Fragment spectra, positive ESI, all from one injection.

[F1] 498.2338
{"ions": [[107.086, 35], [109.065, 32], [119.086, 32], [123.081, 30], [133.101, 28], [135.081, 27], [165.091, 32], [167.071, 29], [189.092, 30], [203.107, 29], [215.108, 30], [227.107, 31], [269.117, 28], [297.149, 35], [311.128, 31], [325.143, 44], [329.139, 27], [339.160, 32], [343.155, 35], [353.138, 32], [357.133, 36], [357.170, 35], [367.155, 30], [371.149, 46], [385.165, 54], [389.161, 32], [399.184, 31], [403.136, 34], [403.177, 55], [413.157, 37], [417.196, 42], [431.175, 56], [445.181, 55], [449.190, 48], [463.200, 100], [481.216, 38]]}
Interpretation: Ion C24H36NO10+, likely [M+NH4]+ of C24H32O10; structure open. RT = 6.9 min.
Annotated peaks: 107.086 C8H11+ | 109.065 C7H9O+ | 119.086 C9H11+ | 123.081 C8H11O+ | 133.101 C10H13+ | 135.081 C9H11O+ | 165.091 C10H13O2+ | 167.071 C9H11O3+ | 189.092 C12H13O2+ | 203.107 C13H15O2+ | 215.108 C14H15O2+ | 227.107 C15H15O2+ | 269.117 C17H17O3+ | 339.160 C21H23O4+ | 353.138 C21H21O5+ | 357.170 C21H25O5+ | 367.155 C22H23O5+ | 371.149 C21H23O6+ | 385.165 C22H25O6+ | 389.161 C21H25O7+

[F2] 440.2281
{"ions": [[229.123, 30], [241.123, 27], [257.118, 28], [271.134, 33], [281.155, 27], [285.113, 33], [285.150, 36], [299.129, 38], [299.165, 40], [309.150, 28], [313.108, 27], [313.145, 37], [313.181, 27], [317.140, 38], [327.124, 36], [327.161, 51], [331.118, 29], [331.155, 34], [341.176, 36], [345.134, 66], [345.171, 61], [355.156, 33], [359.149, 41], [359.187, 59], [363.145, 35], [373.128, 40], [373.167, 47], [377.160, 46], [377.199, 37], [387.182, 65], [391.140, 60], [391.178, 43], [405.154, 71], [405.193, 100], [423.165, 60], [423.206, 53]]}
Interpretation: Ion C22H34NO8+, likely [M+NH4]+ of C22H30O8; structure open. RT = 7.0 min

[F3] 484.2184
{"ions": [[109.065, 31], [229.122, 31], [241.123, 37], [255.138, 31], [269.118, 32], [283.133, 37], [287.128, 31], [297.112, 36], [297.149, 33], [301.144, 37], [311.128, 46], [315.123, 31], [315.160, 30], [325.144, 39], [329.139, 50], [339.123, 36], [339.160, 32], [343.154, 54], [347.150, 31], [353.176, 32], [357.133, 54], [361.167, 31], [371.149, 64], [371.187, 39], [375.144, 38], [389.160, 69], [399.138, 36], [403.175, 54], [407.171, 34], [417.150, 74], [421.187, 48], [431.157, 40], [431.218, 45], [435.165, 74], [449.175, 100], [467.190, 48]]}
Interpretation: Ion C23H34NO10+, likely [M+NH4]+ of C23H30O10; structure open. RT = 7.0 min.
Annotated peaks: 109.065 C7H9O+ | 229.122 C15H17O2+ | 241.123 C16H17O2+ | 255.138 C17H19O2+ | 287.128 C17H19O4+ | 301.144 C18H21O4+ | 315.160 C19H23O4+ | 325.144 C20H21O4+ | 339.123 C20H19O5+ | 339.160 C21H23O4+ | 343.154 C20H23O5+ | 347.150 C19H23O6+ | 353.176 C22H25O4+ | 357.133 C20H21O6+ | 371.149 C21H23O6+ | 375.144 C20H23O7+ | 389.160 C21H25O7+ (C2H9NO3 lost) | 403.175 C22H27O7+ (CH7NO3 lost) | 407.171 C21H27O8+ (C2H7NO2 lost) | 421.187 C22H29O8+ (CH5NO2 lost) | 435.165 C22H27O9+ (CH7NO lost)

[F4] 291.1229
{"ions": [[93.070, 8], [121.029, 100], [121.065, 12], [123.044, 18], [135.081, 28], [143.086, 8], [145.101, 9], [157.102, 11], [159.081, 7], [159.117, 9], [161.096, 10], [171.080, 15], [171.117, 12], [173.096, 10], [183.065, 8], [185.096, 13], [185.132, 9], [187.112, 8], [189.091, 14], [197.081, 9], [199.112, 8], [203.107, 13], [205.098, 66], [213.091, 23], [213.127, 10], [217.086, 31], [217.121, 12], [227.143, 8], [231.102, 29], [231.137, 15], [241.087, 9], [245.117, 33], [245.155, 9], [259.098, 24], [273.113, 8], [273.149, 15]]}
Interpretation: Ion C16H19O5+, likely [M+H]+ of C16H18O5; structure open. RT = 7.0 min.
Annotated peaks: 93.070 C7H9+ | 121.029 C7H5O2+ | 121.065 C8H9O+ | 123.044 C7H7O2+ | 135.081 C9H11O+ | 143.086 C11H11+ | 145.101 C11H13+ | 157.102 C12H13+ | 159.081 C11H11O+ | 159.117 C12H15+ | 161.096 C11H13O+ | 171.080 C12H11O+ | 171.117 C13H15+ | 173.096 C12H13O+ | 183.065 C9H11O4+ | 185.096 C13H13O+ | 185.132 C14H17+ | 187.112 C13H15O+ | 189.091 C12H13O2+ | 197.081 C10H13O4+ (C6H6O lost) | 199.112 C14H15O+ (C2H4O4 lost) | 203.107 C13H15O2+ (C3H4O3 lost) | 213.091 C14H13O2+ (C2H6O3 lost) | 213.127 C15H17O+ (CH2O4 lost) | 217.086 C13H13O3+ (C3H6O2 lost) | 231.102 C14H15O3+ (C2H4O2 lost) | 241.087 C15H13O3+ (CH6O2 lost) | 245.117 C15H17O3+ (CH2O2 lost) | 259.098 C15H15O4+ (CH4O lost) | 273.113 C16H17O4+ (H2O lost)

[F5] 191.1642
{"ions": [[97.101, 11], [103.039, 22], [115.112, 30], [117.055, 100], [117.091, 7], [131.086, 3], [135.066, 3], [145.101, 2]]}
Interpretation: Best ion formula, uncertain: C10H23O3+. Much of the strong signal is not assigned to this ion. RT = 7.0 min

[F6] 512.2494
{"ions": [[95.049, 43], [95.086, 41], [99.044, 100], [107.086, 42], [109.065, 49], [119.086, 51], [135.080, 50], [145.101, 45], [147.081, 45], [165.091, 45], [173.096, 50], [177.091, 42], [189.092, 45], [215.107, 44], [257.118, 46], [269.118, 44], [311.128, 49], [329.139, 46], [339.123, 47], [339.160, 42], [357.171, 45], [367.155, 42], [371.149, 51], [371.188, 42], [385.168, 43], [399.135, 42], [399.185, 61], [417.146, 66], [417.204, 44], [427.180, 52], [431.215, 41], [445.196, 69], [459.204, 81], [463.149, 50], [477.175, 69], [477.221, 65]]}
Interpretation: Ion formula C25H38NO10+; adduct and structure open. This scan alone may not settle the call. RT = 7.1 min.
Annotated peaks: 95.049 C6H7O+ | 95.086 C7H11+ | 99.044 C5H7O2+ | 107.086 C8H11+ | 109.065 C7H9O+ | 119.086 C9H11+ | 135.080 C9H11O+ | 145.101 C11H13+ | 147.081 C10H11O+ | 165.091 C10H13O2+ | 173.096 C12H13O+ | 177.091 C11H13O2+ | 189.092 C12H13O2+ | 215.107 C14H15O2+ | 257.118 C16H17O3+ | 269.118 C17H17O3+ | 367.155 C22H23O5+ | 431.215 C20H33NO9+• | 445.196 C20H31NO10+•

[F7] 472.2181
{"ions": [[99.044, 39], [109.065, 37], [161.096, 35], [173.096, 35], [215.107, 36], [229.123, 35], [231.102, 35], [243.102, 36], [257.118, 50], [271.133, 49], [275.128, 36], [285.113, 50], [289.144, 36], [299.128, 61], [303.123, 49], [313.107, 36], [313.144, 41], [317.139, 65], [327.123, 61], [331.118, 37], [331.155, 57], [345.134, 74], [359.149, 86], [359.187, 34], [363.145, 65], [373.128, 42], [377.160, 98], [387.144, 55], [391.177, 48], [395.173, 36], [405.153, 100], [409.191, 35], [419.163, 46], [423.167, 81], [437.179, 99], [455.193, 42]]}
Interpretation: Ion C22H34NO10+, likely [M+NH4]+ of C22H30O10; structure open. RT = 7.1 min.
Annotated peaks: 99.044 C5H7O2+ | 109.065 C7H9O+ | 161.096 C11H13O+ | 173.096 C12H13O+ | 215.107 C14H15O2+ | 229.123 C15H17O2+ | 231.102 C14H15O3+ | 243.102 C15H15O3+ | 257.118 C16H17O3+ | 275.128 C16H19O4+ | 289.144 C17H21O4+ | 313.144 C19H21O4+ | 327.123 C19H19O5+ | 331.155 C19H23O5+ | 345.134 C19H21O6+ | 359.149 C20H23O6+ | 359.187 C21H27O5+ | 363.145 C19H23O7+ | 373.128 C20H21O7+ (C2H13NO3 lost) | 377.160 C20H25O7+ (C2H9NO3 lost) | 387.144 C21H23O7+ (CH11NO3 lost) | 391.177 C21H27O7+ (CH7NO3 lost)

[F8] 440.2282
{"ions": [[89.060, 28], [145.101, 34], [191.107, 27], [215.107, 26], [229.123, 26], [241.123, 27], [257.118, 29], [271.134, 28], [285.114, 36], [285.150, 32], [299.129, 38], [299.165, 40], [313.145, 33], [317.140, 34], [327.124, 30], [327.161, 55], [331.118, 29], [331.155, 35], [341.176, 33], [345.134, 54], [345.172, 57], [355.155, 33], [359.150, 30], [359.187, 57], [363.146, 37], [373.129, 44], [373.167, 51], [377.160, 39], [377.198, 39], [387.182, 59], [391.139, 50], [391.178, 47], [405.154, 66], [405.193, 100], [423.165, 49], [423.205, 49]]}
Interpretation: Ion C22H34NO8+, likely [M+NH4]+ of C22H30O8; structure open. RT = 7.1 min

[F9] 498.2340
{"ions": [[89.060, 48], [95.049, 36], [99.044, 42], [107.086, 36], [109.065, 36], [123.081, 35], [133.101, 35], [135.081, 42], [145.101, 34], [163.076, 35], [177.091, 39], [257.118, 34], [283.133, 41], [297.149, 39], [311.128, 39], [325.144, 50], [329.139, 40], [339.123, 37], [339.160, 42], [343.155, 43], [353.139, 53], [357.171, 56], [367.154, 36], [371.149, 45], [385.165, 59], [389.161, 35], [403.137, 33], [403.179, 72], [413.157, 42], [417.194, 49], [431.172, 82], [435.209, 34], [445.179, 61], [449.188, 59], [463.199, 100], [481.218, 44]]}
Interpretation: Ion C24H36NO10+, likely [M+NH4]+ of C24H32O10; structure open. RT = 7.1 min.
Annotated peaks: 89.060 C4H9O2+ | 95.049 C6H7O+ | 99.044 C5H7O2+ | 107.086 C8H11+ | 109.065 C7H9O+ | 123.081 C8H11O+ | 133.101 C10H13+ | 135.081 C9H11O+ | 145.101 C11H13+ | 163.076 C10H11O2+ | 177.091 C11H13O2+ | 257.118 C16H17O3+ | 339.160 C21H23O4+ | 353.139 C21H21O5+ | 357.171 C21H25O5+ | 367.154 C22H23O5+ | 371.149 C21H23O6+ | 385.165 C22H25O6+ | 389.161 C21H25O7+

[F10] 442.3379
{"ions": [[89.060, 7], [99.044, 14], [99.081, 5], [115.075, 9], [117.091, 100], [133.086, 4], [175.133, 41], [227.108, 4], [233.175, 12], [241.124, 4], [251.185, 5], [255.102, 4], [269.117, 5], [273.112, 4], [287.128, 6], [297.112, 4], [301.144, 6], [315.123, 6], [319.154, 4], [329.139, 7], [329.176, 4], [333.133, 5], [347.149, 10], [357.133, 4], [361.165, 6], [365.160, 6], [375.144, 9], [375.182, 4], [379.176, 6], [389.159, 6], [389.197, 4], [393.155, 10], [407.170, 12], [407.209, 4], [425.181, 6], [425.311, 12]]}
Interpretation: [M+NH4]+ of C21H44O8; probably PPG (7), CC(O)COC(C)COC(C)COC(C)COC(C)COC(C)COC(C)CO or a near isomer. Class: Organooxygen compounds. RT = 7.1 min.
Chance of each structure for C21H44O8 [M+NH4]+: PPG (7), CC(O)COC(C)COC(C)COC(C)COC(C)COC(C)COC(C)CO, p=0.10 | something else, p=0.90
Annotated peaks: 89.060 C4H9O2+ | 99.044 C5H7O2+ | 99.081 C6H11O+ | 115.075 C6H11O2+ | 117.091 C6H13O2+ | 133.086 C6H13O3+ | 175.133 C9H19O3+ | 233.175 C12H25O4+ | 251.185 C12H27O5+ | 425.311 C21H45O8+ (NH3 lost)

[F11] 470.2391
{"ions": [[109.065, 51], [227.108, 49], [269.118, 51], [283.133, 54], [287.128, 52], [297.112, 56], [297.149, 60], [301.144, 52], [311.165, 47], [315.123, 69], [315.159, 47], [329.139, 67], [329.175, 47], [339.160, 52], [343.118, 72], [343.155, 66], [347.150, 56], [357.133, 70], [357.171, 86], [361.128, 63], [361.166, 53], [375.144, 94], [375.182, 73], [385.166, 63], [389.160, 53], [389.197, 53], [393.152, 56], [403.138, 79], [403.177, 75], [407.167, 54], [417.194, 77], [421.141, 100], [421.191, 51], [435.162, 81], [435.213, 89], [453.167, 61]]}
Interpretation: Ion C23H36NO9+, likely [M+NH4]+ of C23H32O9; structure open. RT = 7.1 min

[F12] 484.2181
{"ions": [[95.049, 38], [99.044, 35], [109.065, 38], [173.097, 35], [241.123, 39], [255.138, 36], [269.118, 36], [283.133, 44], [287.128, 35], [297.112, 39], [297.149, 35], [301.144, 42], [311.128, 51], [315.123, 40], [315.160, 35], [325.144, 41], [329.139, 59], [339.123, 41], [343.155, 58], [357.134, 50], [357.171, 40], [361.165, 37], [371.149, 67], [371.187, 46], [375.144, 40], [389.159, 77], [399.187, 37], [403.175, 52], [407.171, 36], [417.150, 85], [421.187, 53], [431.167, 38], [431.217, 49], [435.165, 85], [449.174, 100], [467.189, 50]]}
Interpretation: Ion formula C23H34NO10+; adduct and structure open. RT = 7.1 min.
Annotated peaks: 95.049 C6H7O+ | 99.044 C5H7O2+ | 109.065 C7H9O+ | 173.097 C12H13O+ | 241.123 C16H17O2+ | 255.138 C17H19O2+ | 287.128 C17H19O4+ | 301.144 C18H21O4+ | 315.160 C19H23O4+ | 325.144 C20H21O4+ | 339.123 C20H19O5+ | 343.155 C20H23O5+ | 357.134 C20H21O6+ | 357.171 C21H25O5+ | 361.165 C20H25O6+ | 371.149 C21H23O6+ | 375.144 C20H23O7+ | 389.159 C21H25O7+ (C2H9NO3 lost) | 403.175 C22H27O7+ (CH7NO3 lost) | 407.171 C21H27O8+ (C2H7NO2 lost) | 421.187 C22H29O8+ (CH5NO2 lost) | 431.217 C20H33NO9+• | 435.165 C22H27O9+ (CH7NO lost)

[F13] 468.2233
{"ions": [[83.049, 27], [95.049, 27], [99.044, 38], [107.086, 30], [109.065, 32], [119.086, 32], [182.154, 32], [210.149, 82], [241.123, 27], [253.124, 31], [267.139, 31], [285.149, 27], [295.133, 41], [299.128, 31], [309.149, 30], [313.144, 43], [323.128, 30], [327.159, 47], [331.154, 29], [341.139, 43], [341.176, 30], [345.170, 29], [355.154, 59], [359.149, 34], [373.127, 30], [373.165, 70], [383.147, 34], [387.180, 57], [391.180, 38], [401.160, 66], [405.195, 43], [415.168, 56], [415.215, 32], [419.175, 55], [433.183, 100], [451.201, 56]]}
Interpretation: Ion formula C23H34NO9+; adduct and structure open. RT = 7.1 min.
Annotated peaks: 83.049 C5H7O+ | 95.049 C6H7O+ | 99.044 C5H7O2+ | 107.086 C8H11+ | 109.065 C7H9O+ | 119.086 C9H11+ | 182.154 C11H20NO+ | 210.149 C12H20NO2+ | 241.123 C16H17O2+ | 285.149 C18H21O3+ | 309.149 C20H21O3+ | 323.128 C20H19O4+ | 327.159 C20H23O4+ | 331.154 C19H23O5+ | 341.139 C20H21O5+ | 341.176 C21H25O4+ | 345.170 C20H25O5+ | 355.154 C21H23O5+ | 359.149 C20H23O6+ | 373.165 C21H25O6+ (C2H9NO3 lost) | 387.180 C22H27O6+ (CH7NO3 lost) | 401.160 C22H25O7+ (CH9NO2 lost)

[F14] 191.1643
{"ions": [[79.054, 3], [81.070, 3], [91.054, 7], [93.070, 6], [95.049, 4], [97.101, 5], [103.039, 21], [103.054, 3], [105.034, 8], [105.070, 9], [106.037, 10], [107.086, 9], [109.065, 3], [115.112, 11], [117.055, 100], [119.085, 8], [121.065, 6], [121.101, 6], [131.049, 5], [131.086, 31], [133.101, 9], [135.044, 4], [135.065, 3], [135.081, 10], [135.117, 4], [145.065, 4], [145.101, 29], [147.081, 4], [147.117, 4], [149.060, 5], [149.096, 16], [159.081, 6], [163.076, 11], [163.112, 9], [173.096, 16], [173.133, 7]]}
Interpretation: Best ion formula, uncertain: C10H23O3+. Much of the strong signal is not assigned to this ion. RT = 7.1 min

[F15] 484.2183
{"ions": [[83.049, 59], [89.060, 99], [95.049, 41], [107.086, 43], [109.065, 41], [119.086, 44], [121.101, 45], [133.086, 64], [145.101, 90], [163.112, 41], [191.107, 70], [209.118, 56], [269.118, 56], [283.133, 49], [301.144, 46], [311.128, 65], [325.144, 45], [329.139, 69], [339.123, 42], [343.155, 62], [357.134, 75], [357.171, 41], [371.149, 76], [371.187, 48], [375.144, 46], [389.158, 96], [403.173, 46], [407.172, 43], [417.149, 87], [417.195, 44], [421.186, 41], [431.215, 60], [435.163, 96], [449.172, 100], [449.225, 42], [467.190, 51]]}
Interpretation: Ion formula C23H34NO10+; adduct and structure open. RT = 7.2 min.
Annotated peaks: 83.049 C5H7O+ | 89.060 C4H9O2+ | 95.049 C6H7O+ | 107.086 C8H11+ | 109.065 C7H9O+ | 119.086 C9H11+ | 121.101 C9H13+ | 133.086 C6H13O3+ | 145.101 C11H13+ | 163.112 C11H15O+ | 191.107 C12H15O2+ | 209.118 C12H17O3+ | 301.144 C18H21O4+ | 325.144 C20H21O4+ | 339.123 C20H19O5+ | 343.155 C20H23O5+ | 357.134 C20H21O6+ | 357.171 C21H25O5+ | 371.149 C21H23O6+ | 375.144 C20H23O7+ | 421.186 C22H29O8+ (CH5NO2 lost) | 431.215 C20H33NO9+•

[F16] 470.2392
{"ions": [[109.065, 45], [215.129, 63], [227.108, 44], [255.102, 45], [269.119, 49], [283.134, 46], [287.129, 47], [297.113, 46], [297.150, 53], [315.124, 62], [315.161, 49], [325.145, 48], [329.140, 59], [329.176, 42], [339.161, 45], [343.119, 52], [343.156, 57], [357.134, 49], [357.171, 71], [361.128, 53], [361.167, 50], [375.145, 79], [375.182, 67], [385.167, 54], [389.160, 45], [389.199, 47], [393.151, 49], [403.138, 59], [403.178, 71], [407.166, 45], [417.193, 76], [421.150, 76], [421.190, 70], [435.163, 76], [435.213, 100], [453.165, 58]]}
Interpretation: Ion C23H36NO9+, likely [M+NH4]+ of C23H32O9; structure open. RT = 7.2 min

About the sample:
Source given for the study: environmental samples
Mass spectrometer: Q Exactive
Study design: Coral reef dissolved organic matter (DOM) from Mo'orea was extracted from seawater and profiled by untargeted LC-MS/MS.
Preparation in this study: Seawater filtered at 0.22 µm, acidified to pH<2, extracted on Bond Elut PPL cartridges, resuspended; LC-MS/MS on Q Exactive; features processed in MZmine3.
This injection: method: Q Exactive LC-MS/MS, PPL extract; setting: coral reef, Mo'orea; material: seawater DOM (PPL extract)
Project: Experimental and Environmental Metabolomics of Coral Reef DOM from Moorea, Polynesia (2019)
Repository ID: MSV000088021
